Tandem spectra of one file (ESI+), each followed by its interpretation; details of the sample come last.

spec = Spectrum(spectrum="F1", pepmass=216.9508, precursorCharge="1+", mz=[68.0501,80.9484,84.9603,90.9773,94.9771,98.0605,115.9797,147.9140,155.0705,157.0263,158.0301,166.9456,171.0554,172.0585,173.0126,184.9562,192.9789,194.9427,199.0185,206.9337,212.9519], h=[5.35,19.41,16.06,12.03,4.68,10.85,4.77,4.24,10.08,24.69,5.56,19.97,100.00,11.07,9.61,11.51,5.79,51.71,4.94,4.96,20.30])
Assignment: No confident match or formula. RT = 32 s

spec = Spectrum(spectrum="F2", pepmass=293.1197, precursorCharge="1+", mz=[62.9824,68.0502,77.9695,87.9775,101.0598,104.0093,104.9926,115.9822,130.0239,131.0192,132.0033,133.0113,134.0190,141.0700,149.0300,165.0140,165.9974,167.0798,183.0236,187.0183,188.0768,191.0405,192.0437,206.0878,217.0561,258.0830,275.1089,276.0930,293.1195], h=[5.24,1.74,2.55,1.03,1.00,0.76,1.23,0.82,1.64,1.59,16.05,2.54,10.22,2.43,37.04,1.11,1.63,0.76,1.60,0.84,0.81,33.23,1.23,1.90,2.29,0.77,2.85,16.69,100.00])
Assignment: Neutral losses: NH3 to 276.0930. By mass alone: 141.0700 C11H9+. Ranked ion formulas (unconfirmed): C11H22ClN4OS+ 0.11. RT = 33 s

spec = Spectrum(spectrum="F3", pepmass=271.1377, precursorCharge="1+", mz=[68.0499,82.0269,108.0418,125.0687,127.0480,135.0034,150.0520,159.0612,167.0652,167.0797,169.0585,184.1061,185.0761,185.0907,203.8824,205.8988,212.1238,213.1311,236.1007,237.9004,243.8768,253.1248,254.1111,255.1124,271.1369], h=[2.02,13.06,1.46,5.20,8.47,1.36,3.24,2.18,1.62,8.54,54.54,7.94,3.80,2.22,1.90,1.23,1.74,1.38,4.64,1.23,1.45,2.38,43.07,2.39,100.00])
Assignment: Likely Negamycin, CN(CC(=O)O)NC(=O)CC(N)CC(O)CN (C9H20N4O4, [M+Na]+). Confidence 0.76. RT = 33 s.
Ranked candidates for C9H20N4O4 [M+Na]+: 76% Negamycin, CN(CC(=O)O)NC(=O)CC(N)CC(O)CN; 24% not listed
Peaks: 82.0269 C2H5NNaO+ (C7H15N3O3 lost); 125.0687 C4H10N2NaO+ (C5H10N2O3 lost); 127.0480 C3H8N2NaO2+ (C6H12N2O2 lost); 167.0797 C6H12N2NaO2+ (C3H8N2O2 lost); 169.0585 C5H10N2NaO3+ (C4H10N2O lost); 184.1061 C6H15N3NaO2+ (C3H5NO2 lost); 185.0907 C6H14N2NaO3+ (C3H6N2O lost); 254.1111 C9H17N3NaO4+ (NH3 lost); 271.1369 C9H20N4NaO4+ (precursor)

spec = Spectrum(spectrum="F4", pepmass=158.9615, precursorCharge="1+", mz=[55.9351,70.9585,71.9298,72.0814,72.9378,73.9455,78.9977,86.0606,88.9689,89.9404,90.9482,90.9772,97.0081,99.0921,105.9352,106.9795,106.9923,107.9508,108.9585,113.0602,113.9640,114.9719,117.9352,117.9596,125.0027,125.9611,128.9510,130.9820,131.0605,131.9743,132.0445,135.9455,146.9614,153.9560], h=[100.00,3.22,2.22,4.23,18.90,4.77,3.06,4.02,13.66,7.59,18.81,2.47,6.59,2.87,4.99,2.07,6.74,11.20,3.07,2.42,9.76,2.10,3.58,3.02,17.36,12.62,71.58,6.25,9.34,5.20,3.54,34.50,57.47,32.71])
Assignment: Likely inorganic or metal-containing ion. Confidence 0.80. RT = 34 s

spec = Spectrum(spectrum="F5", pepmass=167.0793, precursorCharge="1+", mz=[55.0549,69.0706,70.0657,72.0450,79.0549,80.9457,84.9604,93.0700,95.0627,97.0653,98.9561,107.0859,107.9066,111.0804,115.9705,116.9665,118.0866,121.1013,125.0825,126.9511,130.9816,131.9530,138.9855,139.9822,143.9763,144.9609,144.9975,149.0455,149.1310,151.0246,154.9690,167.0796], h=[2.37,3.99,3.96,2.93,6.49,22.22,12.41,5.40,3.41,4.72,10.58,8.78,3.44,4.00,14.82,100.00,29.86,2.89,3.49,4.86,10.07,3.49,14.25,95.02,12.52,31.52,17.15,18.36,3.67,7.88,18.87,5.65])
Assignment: By mass alone: 118.0866 C5H12NO2+. RT = 34 s

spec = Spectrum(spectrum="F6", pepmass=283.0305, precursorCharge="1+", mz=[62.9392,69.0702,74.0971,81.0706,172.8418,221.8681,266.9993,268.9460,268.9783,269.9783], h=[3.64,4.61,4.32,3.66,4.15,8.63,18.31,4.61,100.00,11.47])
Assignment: Likely inorganic or metal-containing ion. This scan alone may not settle the call. Confidence 0.78. RT = 34 s

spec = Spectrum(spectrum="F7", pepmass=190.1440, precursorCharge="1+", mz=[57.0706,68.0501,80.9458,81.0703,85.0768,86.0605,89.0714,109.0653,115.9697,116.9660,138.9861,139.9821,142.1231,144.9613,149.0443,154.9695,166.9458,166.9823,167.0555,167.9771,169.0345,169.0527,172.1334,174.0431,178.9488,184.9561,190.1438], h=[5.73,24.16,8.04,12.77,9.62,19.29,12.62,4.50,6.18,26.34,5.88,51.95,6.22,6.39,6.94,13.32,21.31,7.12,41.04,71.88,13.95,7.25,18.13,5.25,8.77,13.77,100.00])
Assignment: Ion formula probably C9H20NO3+. Some main peaks are unassigned, so the spectrum may be mixed. RT = 36 s

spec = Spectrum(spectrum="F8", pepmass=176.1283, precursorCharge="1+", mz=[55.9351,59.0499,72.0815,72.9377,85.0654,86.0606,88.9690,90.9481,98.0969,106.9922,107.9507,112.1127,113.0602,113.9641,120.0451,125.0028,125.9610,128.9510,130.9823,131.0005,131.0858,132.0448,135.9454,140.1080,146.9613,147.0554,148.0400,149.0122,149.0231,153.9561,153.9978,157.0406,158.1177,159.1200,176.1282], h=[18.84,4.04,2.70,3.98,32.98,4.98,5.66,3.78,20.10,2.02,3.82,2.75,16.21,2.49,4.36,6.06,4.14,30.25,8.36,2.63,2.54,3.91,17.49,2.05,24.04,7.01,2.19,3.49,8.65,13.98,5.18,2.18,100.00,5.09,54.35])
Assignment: Ion C8H18NO3+, likely [M+H]+ of C8H17NO3; structure open. Confidence 0.84. RT = 36 s.
Ranked candidates for C8H17NO3 [M+H]+: 13% Desosamine, CC(O)CC(C(O)C=O)N(C)C; 87% not listed
Peaks: 59.0499 C3H7O+ (C5H11NO2 lost); 85.0654 C5H9O+ (C3H9NO2 lost); 86.0606 C4H8NO+ (C4H10O2 lost); 98.0969 C6H12N+ (C2H6O3 lost); 113.0602 C6H9O2+ (C2H9NO lost); 158.1177 C8H16NO2+ (H2O lost); 176.1282 C8H18NO3+ (precursor)

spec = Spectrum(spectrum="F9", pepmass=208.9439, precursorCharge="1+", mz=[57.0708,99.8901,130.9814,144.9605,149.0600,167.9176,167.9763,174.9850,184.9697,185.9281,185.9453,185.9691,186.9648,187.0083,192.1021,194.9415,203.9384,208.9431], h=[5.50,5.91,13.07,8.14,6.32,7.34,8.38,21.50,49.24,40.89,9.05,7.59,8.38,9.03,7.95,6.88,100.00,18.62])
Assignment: Likely inorganic or metal-containing ion. Confidence 0.80. RT = 36 s

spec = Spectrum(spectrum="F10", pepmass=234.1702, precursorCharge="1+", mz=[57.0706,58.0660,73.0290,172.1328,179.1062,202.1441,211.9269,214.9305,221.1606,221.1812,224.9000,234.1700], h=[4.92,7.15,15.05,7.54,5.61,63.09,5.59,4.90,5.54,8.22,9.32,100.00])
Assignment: Ion formula probably C11H24NO4+. This spectrum alone may not be enough to confirm it. Confidence 0.83. RT = 37 s.
Peaks: 57.0706 C4H9+ (C7H15NO4 lost); 58.0660 C3H8N+ (C8H16O4 lost); 73.0290 C3H5O2+ (C8H19NO2 lost); 172.1328 C9H18NO2+ (C2H6O2 lost); 202.1441 C10H20NO3+ (CH4O lost); 234.1700 C11H24NO4+ (precursor)

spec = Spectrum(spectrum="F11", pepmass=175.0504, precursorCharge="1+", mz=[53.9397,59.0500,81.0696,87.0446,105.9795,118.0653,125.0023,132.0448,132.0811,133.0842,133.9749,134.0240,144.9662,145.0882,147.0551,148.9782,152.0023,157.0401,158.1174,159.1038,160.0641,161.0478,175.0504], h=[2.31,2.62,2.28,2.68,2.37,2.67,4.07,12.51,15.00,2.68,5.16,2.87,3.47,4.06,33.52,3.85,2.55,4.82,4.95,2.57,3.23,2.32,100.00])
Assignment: [M+H]+ of C9H6N2O2; a weak lead is Toluene diisocyanate, Cc1ccc(N=C=O)cc1N=C=O or something close to it. Confidence 0.66. RT = 37 s.
Ranked candidates for C9H6N2O2 [M+H]+: 35% Toluene diisocyanate, Cc1ccc(N=C=O)cc1N=C=O; 16% toluene 2,6-diisocyanate, Cc1c(N=C=O)cccc1N=C=O; 49% not listed
Peaks: 132.0448 C8H6NO+ (HNCO lost); 134.0240 C7H4NO2+ (C2H3N lost); 147.0551 C8H7N2O+ (CO lost); 157.0401 C9H5N2O+ (H2O lost); 175.0504 C9H7N2O2+ (precursor)

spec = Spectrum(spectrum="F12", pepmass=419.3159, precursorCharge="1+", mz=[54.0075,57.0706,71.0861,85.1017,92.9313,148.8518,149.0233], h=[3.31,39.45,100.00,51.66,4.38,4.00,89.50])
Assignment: Ion C26H43O4+, likely [M+H]+ of C26H42O4; structure open. Likely class: Benzene and substituted derivatives. Confidence 0.98. RT = 38 s.
Ranked candidates for C26H42O4 [M+H]+: 30% Diisononyl phthalate, CC(C)CCCCCCOC(=O)c1ccccc1C(=O)OCCCCCCC(C)C; 5% Bis(3,5,5-trimethylhexyl) phthalate, CC(CCOC(=O)c1ccccc1C(=O)OCCC(C)CC(C)(C)C)CC(C)(C)C; 3% bis(2,4-dimethylheptyl) benzene-1,2-dicarboxylate, CCCC(C)CC(C)COC(=O)c1ccccc1C(=O)OCC(C)CC(C)CCC; 62% not listed
Peaks: 57.0706 C4H9+; 71.0861 C5H11+; 85.1017 C6H13+; 149.0233 C8H5O3+

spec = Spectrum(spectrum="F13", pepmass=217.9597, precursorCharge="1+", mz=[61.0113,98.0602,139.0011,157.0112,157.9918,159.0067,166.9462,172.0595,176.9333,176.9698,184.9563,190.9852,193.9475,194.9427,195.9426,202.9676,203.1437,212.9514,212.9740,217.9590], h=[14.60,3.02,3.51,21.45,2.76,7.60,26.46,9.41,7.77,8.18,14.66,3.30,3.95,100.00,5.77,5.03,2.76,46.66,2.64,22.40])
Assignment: Likely inorganic or metal-containing ion. Confidence 0.80. RT = 38 s

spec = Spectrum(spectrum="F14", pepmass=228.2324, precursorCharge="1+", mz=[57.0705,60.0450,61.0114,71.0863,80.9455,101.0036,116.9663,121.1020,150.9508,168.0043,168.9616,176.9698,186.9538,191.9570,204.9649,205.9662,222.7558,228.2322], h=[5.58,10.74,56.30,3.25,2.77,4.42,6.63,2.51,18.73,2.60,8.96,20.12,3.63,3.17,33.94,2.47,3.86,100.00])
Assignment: Ion formula probably C14H30NO+. This scan alone may not settle the call. Some main peaks are unassigned, so the spectrum may be mixed. RT = 38 s

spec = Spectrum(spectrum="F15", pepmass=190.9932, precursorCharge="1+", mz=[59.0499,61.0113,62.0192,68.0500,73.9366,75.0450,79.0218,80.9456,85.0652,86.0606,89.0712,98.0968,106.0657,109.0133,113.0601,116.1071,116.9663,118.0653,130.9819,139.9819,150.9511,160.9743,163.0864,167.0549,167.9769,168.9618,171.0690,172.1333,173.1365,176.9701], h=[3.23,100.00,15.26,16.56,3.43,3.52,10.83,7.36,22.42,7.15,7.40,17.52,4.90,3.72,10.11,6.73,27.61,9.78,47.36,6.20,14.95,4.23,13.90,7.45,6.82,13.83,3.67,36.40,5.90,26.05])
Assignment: Likely inorganic or metal-containing ion. This scan alone may not settle the call. Confidence 0.78. RT = 38 s

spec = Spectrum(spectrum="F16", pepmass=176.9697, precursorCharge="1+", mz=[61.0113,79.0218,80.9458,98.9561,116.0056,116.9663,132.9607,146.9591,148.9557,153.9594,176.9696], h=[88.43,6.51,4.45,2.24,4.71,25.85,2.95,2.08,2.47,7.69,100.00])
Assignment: Likely inorganic or metal-containing ion. Confidence 0.80. RT = 39 s

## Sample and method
MS platform: Q Exactive HF
Preparation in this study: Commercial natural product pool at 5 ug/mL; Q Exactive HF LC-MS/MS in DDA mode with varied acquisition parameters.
Dose: 5 ug/mL
Method: DDA, isolation window setting 2
Material: commercial natural products pool
Dataset: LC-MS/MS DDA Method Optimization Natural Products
